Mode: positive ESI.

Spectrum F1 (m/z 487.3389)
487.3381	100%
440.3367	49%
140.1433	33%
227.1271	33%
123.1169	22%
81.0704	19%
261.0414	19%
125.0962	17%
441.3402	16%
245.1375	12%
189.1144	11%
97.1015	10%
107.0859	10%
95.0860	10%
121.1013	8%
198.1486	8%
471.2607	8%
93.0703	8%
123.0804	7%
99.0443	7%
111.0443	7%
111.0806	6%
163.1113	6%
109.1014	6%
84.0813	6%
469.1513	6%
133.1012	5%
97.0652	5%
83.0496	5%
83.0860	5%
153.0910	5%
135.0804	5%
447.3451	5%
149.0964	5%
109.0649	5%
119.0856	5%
By mass alone: 149.0964 C10H13O+, 140.1433 C9H18N+, 135.0804 C9H11O+, 133.1012 C10H13+, 123.1169 C9H15+, 121.1013 C9H13+, 119.0856 C9H11+, 111.0806 C7H11O+, 111.0443 C6H7O2+, 109.1014 C8H13+, 109.0649 C7H9O+, 107.0859 C8H11+, 99.0443 C5H7O2+, 97.1015 C7H13+, 97.0652 C6H9O+, 95.0860 C7H11+, 93.0703 C7H9+, 84.0813 C5H10N+, 83.0860 C6H11+, 83.0496 C5H7O+, 81.0704 C6H9+. It comes off at 4.1 min.

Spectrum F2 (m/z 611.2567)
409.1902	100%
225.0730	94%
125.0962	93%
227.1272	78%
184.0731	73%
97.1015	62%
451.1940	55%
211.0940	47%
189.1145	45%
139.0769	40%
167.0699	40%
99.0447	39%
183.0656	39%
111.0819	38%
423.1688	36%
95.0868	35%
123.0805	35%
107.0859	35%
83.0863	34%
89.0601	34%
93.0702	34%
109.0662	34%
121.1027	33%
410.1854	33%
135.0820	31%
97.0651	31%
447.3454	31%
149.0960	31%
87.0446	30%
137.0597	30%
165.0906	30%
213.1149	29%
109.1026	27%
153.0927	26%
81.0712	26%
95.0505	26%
By mass alone: 149.0960 C10H13O+, 107.0859 C8H11+, 99.0447 C5H7O2+, 97.1015 C7H13+, 97.0651 C6H9O+, 93.0702 C7H9+, 89.0601 C4H9O2+, 87.0446 C4H7O2+, 83.0863 C6H11+. Often a marker: 89.0601 (polyethylene glycol unit); isomers are possible. It comes off at 4.1 min.

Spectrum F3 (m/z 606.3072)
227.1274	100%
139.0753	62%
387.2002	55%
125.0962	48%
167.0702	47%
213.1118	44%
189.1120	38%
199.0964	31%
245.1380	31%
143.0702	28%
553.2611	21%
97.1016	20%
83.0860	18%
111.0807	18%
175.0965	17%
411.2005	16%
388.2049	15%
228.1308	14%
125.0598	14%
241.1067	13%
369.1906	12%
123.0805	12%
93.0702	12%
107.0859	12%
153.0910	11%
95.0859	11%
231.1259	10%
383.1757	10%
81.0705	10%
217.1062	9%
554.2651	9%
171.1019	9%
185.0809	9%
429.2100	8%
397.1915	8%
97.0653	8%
By mass alone: 171.1019 C9H15O3+, 143.0702 C7H11O3+, 125.0598 C7H9O2+, 111.0807 C7H11O+, 107.0859 C8H11+, 97.1016 C7H13+, 97.0653 C6H9O+, 95.0859 C7H11+, 93.0702 C7H9+, 83.0860 C6H11+, 81.0705 C6H9+. Tentative formulas, best first: C35H44NO8+ 0.15. It comes off at 4.1 min.

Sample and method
Listed for the study as a whole: Homo sapiens, environmental samples
Instrument: Orbitrap (Q-Exactive)
Study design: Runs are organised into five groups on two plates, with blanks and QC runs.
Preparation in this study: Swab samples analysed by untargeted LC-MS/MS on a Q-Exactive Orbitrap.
Sample: material: swab
Repository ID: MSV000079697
